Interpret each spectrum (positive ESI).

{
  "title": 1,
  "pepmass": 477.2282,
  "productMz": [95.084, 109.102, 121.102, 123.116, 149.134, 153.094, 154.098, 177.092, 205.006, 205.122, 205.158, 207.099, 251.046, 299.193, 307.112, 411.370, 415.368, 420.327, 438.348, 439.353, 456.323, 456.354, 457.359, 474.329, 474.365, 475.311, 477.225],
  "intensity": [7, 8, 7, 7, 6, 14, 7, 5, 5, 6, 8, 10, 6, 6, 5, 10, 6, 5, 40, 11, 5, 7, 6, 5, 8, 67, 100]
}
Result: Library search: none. No confident formula. By mass alone: 149.134 C11H17+, 121.102 C9H13+, 109.102 C8H13+. Eluted at 7.9 min.

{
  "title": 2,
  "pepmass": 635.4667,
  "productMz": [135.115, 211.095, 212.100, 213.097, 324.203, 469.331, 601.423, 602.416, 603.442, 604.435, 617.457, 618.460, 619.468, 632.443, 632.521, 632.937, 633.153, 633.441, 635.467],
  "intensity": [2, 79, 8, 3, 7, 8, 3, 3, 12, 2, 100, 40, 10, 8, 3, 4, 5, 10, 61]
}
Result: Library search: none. Formula candidates: C36H63N2O7+, score 0.28. Precursor loses H2O to 617.457, CH4O to 603.442. Eluted at 9.9 min.

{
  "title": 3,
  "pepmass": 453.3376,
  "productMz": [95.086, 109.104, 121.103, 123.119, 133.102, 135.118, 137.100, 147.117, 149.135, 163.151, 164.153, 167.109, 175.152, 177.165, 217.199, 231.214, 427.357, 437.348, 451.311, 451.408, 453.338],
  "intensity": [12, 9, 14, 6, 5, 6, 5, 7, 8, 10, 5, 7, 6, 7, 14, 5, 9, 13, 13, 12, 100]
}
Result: Tentative composition C30H45O3+. Eluted at 8.8 min.

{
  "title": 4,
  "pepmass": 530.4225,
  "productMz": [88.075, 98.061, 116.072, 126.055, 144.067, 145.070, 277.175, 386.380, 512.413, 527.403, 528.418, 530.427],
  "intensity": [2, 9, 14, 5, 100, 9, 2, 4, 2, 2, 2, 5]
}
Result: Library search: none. Formula candidates: C33H56NO4+, score 0.88. If right, neutral C33H55NO4, [M+H]+. Under C33H56NO4+: fragments: 144.067 C6H10NO3+, 126.055 C6H8NO2+, 116.072 C5H10NO2+, 98.061 C5H8NO+. Eluted at 9.8 min.

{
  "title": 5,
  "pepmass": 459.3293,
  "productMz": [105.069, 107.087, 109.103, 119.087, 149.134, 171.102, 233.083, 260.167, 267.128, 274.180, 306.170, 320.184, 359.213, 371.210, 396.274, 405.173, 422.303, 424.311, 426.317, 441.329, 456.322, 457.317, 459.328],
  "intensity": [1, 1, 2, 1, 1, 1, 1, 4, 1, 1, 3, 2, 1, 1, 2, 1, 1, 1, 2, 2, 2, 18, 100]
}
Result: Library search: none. No confident formula. By mass alone: 109.103 C8H13+, 107.087 C8H11+. Eluted at 5.5 min.

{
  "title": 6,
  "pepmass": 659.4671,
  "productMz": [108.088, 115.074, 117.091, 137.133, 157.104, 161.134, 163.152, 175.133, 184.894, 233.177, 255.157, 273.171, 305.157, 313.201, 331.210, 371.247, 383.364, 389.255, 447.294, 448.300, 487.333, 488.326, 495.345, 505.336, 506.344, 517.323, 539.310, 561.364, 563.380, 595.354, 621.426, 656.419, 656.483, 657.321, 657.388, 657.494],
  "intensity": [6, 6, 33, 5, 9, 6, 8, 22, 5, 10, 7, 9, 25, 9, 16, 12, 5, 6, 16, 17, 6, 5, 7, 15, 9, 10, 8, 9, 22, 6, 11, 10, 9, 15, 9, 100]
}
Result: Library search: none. No confident formula. By mass alone: 161.134 C12H17+, 137.133 C10H17+. Eluted at 8.8 min.

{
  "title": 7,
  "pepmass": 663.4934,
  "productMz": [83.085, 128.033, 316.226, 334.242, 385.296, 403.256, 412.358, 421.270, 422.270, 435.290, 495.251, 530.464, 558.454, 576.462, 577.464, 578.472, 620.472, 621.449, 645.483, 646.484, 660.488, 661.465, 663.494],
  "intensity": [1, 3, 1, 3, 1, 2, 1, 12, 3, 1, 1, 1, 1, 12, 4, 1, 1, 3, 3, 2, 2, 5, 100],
  "annotation": ["C6H11+", "", "", "", "", "C21H36N2NaO4+", "C26H47NNaO+", "C21H38N2NaO5+", "", "", "", "", "", "", "", "C33H65NNaO5+ loss of C3H3NO2", "", "C33H62N2NaO7+ loss of C3H6", "C36H66N2NaO6+ loss of H2O", "", "", "", "C36H68N2NaO7+ (precursor)"]
}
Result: [M+Na]+ of C36H68N2O7; a weak lead is Topostin D (D640), CCCCCCCCCCCCCC(CC(=O)NCC(=O)NC(CO)C(=O)O)OC(=O)CCCCCCCCCCCC(C)C or something close to it. Confidence 0.52. Eluted at 10.1 min.
Chance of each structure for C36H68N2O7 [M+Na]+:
0.30 CC(C)CCCCCCCCCCCC(=O)OC(CCCCCCCCCCC(C)C)CC(=O)NCC(=O)NC(CO)C(=O)O
0.11 Topostin D (D640), CCCCCCCCCCCCCC(CC(=O)NCC(=O)NC(CO)C(=O)O)OC(=O)CCCCCCCCCCCC(C)C
0.04 NAGlySer 15:0/16:0, CCCCCCCCCCCCCCC(=O)OC(CCCCCCCC)CCCCCCC(=O)NCC(=O)NC(CO)C(=O)O
0.03 CC(C)CCCCCCCCCCCC(CC(=O)NCC(=O)NC(CO)C(=O)O)OC(=O)CCCCCCCCCCC(C)C (in silico)
0.52 not listed

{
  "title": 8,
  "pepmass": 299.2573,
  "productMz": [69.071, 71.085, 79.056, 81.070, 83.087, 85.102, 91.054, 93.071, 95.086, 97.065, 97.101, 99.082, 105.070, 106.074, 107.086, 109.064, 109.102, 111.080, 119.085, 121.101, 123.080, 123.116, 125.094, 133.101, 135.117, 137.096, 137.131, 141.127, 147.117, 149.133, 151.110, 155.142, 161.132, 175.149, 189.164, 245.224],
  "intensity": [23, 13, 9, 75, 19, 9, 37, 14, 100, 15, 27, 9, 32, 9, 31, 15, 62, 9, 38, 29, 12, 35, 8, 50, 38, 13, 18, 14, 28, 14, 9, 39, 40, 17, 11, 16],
  "annotation": ["C5H9+", "C5H11+", "", "C6H9+", "C6H11+", "C6H13+", "C7H7+", "C7H9+", "C7H11+", "C6H9O+", "C7H13+", "", "C8H9+", "", "C8H11+", "C7H9O+", "C8H13+", "C7H11O+", "C9H11+", "C9H13+", "C8H11O+", "C9H15+", "", "C10H13+", "C10H15+", "C9H13O+", "C10H17+", "C9H17O+", "C11H15+", "C11H17+", "", "C10H19O+", "C12H17+", "", "", ""]
}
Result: Tentatively the lipid FA 18:1;O (C18H34O3, [M+H]+). Confidence 0.51. Eluted at 6.0 min.

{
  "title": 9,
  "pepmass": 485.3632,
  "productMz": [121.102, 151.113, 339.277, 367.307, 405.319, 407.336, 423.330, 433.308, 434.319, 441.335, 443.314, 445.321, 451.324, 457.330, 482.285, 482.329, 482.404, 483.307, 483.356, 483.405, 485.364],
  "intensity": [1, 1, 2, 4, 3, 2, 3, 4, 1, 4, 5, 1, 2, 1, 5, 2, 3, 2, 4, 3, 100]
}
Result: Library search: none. No confident formula. Precursor loses C2H4 to 457.330, C3H6 to 443.314. By mass alone: 121.102 C9H13+. Eluted at 8.3 min.

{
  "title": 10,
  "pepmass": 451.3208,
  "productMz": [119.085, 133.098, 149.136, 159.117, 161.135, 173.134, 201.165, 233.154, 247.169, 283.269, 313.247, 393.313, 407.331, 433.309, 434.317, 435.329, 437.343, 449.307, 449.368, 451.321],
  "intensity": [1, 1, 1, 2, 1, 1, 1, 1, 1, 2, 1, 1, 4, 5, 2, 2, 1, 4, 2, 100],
  "annotation": ["C9H11+", "", "", "C12H15+", "", "C13H17+", "C15H21+", "C15H21O2+", "C16H23O2+", "", "", "C28H41O+ loss of C2H2O2", "C29H43O+ loss of CO2", "C30H41O2+ loss of H2O", "", "", "", "", "", "C30H43O3+ (precursor)"]
}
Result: Tentative composition C30H43O3+. Confidence 0.54. Eluted at 8.4 min.

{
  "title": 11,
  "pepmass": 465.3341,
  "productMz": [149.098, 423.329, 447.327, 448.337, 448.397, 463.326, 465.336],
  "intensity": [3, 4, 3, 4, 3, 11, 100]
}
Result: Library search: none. Formula candidates: C31H45O3+, score 0.63. If right, neutral C31H44O3, [M+H]+. Under C31H45O3+: main product ions: 447.327 C31H43O2+, 423.329 C29H43O2+, 149.098 C10H13O+. Eluted at 8.8 min.

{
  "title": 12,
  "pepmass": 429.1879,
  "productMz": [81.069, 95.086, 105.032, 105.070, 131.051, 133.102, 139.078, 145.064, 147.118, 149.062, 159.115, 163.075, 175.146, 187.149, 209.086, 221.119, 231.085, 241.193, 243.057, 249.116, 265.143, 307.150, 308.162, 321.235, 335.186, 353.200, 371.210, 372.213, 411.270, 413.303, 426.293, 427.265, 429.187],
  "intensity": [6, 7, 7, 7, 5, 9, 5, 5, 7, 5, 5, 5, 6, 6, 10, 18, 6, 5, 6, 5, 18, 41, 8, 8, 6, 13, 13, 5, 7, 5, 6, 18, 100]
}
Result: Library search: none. No confident formula. By mass alone: 147.118 C11H15+, 133.102 C10H13+, 105.070 C8H9+. Eluted at 5.8 min.

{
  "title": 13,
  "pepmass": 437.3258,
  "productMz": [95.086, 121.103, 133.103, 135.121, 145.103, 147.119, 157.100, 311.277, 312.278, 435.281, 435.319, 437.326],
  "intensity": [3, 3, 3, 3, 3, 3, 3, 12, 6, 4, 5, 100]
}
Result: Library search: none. No confident formula. By mass alone: 145.103 C11H13+, 121.103 C9H13+, 95.086 C7H11+. Eluted at 8.6 min.

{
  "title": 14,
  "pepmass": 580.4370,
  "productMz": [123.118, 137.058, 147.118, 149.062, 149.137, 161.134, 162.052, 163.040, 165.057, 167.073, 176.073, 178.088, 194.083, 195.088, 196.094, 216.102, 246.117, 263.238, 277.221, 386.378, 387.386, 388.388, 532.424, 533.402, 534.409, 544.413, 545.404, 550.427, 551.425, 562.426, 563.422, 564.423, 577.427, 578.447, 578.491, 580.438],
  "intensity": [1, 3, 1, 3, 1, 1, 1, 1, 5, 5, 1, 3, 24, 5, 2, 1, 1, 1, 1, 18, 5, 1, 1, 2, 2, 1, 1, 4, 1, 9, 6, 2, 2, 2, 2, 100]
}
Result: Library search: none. Formula candidates: C37H58NO4+, score 0.81. Under C37H58NO4+: fragment formulas: 562.426 C37H56NO3+, 550.427 C36H56NO3+, 545.404 C37H53O3+, 533.402 C36H53O3+, 387.386 C24H51O3+, 386.378 C27H48N+, 194.083 C10H12NO3+, 178.088 C10H12NO2+, 176.073 C10H10NO2+, 165.057 C9H9O3+, 163.040 C9H7O3+, 161.134 C12H17+, 149.062 C9H9O2+. Precursor loses H2O to 562.426, CH2O to 550.427. Eluted at 10.1 min.

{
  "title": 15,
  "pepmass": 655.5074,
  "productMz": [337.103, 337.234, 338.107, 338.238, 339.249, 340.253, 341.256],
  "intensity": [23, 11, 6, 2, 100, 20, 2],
  "annotation": ["", "C18H34NaO4+", "", "", "C18H36NaO4+", "", ""]
}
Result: Tentative composition C36H72NaO8+. Confidence 0.86. Eluted at 6.2 min.

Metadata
Source: Homo sapiens
MS platform: maXis
Material: rectal swab
Method: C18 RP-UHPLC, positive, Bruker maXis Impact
Treatment: before probiotic supplement
Clinical group: pregnant
Study: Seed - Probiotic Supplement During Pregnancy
